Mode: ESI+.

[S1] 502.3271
104.1069 [23] [C5H14NO+] 443.2536 [100] [C21H41NaO6P+ loss of C3H9N] 459.2486 [18] 502.3295 [9] [C24H50NNaO6P+ (precursor)]
Likely the lipid LPC O-16:1 (C24H50NO6P, [M+Na]+). RT = 20.8 min

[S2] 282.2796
93.0697 [10] [C7H9+] 95.0853 [74] [C7H11+] 97.1011 [45] [C7H13+] 98.1044 [12]
99.0806 [10] [C6H11O+] 107.0855 [8] [C8H11+] 109.1013 [66] [C8H13+] 111.0803 [10] [C7H11O+]
111.1169 [26] [C8H15+] 112.1204 [9] 114.0913 [14] [C6H12NO+] 121.1014 [39] [C9H13+]
122.1047 [9] 123.1169 [33] [C9H15+] 125.0967 [11] [C8H13O+] 127.1120 [15] [C8H15O+]
128.1074 [16] [C7H14NO+] 135.1170 [52] [C10H15+] 136.1200 [12] 137.1328 [18] [C10H17+]
139.1126 [10] [C9H15O+] 141.1272 [11] [C9H17O+] 142.1225 [8] [C8H16NO+] 149.1326 [38] [C11H17+]
150.1364 [12] 151.1483 [13] [C11H19+] 163.1484 [21] 164.1519 [9]
165.1639 [12] [C12H21+] 177.1636 [11] 192.1839 [14] 247.2430 [25] [C18H31+ loss of H2O + NH3]
248.2458 [100] 265.2529 [24] [C18H33O+ loss of NH3] 266.2562 [85] 282.2798 [93] [C18H36NO+ (precursor)]
Ion formula C18H36NO+; adduct and structure open. RT = 21.0 min

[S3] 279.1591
121.9099 [16] 122.0870 [15] 123.1172 [29] [C9H15+] 125.9236 [15]
148.9899 [21] 149.0236 [100] [C8H5O3+] 151.9876 [15] 163.1486 [23] [C12H19+]
192.9160 [17] 198.1084 [15] 223.1691 [16] [C14H23O2+ loss of C2O2] 261.2199 [38]
C16H23O4+; most likely C16H22O4 as [M+H]+. No structure assigned. Likely class: Benzene and substituted derivatives. RT = 21.1 min.
Ranked candidates for C16H22O4 [M+H]+: Dibutyl phthalate, CCCCOC(=O)c1ccccc1C(=O)OCCCC 13% | Octyl hydrogen phthalate, CCCCCCCCOC(=O)c1ccccc1C(=O)O 5% | Diisobutyl phthalate, CC(C)COC(=O)c1ccccc1C(=O)OCC(C)C 4% | something else 78%

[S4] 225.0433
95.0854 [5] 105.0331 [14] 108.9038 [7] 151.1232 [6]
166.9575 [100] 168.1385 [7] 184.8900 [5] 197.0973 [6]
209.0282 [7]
No formula scored well. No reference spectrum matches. RT = 21.2 min

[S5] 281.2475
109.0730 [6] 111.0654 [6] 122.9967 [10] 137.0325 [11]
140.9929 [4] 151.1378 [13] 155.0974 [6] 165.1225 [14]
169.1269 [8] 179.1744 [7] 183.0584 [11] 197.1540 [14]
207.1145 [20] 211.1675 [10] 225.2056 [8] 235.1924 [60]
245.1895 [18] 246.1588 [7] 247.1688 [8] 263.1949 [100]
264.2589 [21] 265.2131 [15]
Ion formula C18H33O2+; adduct and structure open. A better scan would help confirm this. Much of the strong signal is not assigned to this ion. RT = 21.6 min

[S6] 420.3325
171.1384 [17] [C10H19O2+] 266.2847 [100] [C18H36N+]
Ion formula probably C22H46NO6+. RT = 21.7 min

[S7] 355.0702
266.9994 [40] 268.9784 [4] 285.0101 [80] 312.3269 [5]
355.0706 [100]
Likely siloxane background ion. RT = 21.7 min

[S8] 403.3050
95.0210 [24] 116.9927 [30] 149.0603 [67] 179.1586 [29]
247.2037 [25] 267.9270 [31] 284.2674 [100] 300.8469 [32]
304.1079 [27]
Ion formula probably C22H43O6+. A better scan would help confirm this. RT = 21.9 min

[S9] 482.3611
104.1070 [96] [C5H14NO+] 167.9800 [20] 184.0738 [12] [C5H15NO4P+] 421.2097 [49]
482.3605 [100] [C24H53NO6P+ (precursor)]
Likely the lipid LPC O-16:0 (C24H52NO6P, [M+H]+). RT = 22.0 min

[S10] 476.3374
119.0677 [4] 128.9535 [8] 133.0858 [7] 195.1383 [100] [C12H19O2+]
210.0061 [4] 283.2606 [5] 287.2278 [5] 326.2538 [4]
347.1865 [17] [C20H27O5+] 364.2810 [6] 377.2649 [7] 403.2477 [6] [C24H35O5+ loss of C4H11N]
415.1924 [9] 420.1974 [5]
Ion formula probably C28H46NO5+. A better scan would help confirm this. RT = 22.0 min

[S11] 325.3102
95.0853 [42] [C7H11+] 97.1011 [45] [C7H13+] 99.0802 [10] [C6H11O+] 109.1011 [100] [C8H13+]
111.1168 [40] [C8H15+] 113.0962 [14] [C7H13O+] 121.1021 [15] [C9H13+] 123.1169 [79] [C9H15+]
125.1328 [17] [C9H17+] 128.9544 [12] 135.1159 [14] 137.1324 [46] [C10H17+]
149.1319 [24] [C11H17+] 151.1484 [61] [C11H19+] 152.9643 [8] 155.1101 [9]
163.1487 [17] [C12H19+] 165.1640 [19] [C12H21+] 177.1644 [16] [C13H21+] 179.1810 [12]
191.1786 [17] 205.1949 [14] 265.9851 [16] 266.9887 [42]
289.2830 [12] 298.3130 [26] 303.0695 [10] 307.2979 [11]
C21H41O2+; most likely C21H40O2 as [M+H]+. No structure assigned. RT = 22.0 min

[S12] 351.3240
127.0728 [47] 239.1982 [66] [C11H23N6+] 351.3234 [100] [C19H39N6+ (precursor)]
C19H39N6+; most likely C19H38N6 as [M+H]+. No structure assigned. RT = 22.2 min.
Ranked candidates for C19H38N6 [M+H]+: CC(C)(C)CC(C)(C)Nc1nc(N)nc(NC(C)(C)CC(C)(C)C)n1 (in silico) 18% | something else 82%

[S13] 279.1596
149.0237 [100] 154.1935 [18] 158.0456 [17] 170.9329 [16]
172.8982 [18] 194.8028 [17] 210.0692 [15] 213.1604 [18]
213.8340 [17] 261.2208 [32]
C16H23O4+; most likely C16H22O4 as [M+H]+. No structure assigned. RT = 22.2 min

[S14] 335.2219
93.0690 [23] [C7H9+] 95.0853 [44] [C7H11+] 99.9217 [23] 109.1019 [38] [C8H13+]
123.1168 [45] [C9H15+] 128.9536 [85] 149.0236 [100] [C8H5O3+] 149.0596 [46] [C9H9O2+]
164.9215 [22] 217.8242 [23] 297.3607 [21] 317.2835 [39]
Ion formula C20H31O4+; adduct and structure open. A better scan would help confirm this. RT = 22.5 min

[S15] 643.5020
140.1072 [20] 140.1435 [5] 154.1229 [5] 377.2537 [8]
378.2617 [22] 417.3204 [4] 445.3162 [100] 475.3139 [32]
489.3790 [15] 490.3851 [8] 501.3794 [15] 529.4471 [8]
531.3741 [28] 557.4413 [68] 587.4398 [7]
Small ions: 154.1229 C9H16NO+, 140.1435 C9H18N+, 140.1072 C8H14NO+. No formula scored well. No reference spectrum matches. RT = 22.8 min

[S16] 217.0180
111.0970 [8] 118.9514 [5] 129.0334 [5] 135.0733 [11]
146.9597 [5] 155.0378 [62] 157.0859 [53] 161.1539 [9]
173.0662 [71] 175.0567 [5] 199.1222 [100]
No formula scored well. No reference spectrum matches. RT = 23.1 min

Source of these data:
Sample origin: Homo sapiens
Acquired on: LTQ Orbitrap Velos
Method: lipidomics, positive mode
Treatment: MERS-CoV delta16 mutant infection
Material: Calu-3 2B4 cells
Time: 0 hours
Project: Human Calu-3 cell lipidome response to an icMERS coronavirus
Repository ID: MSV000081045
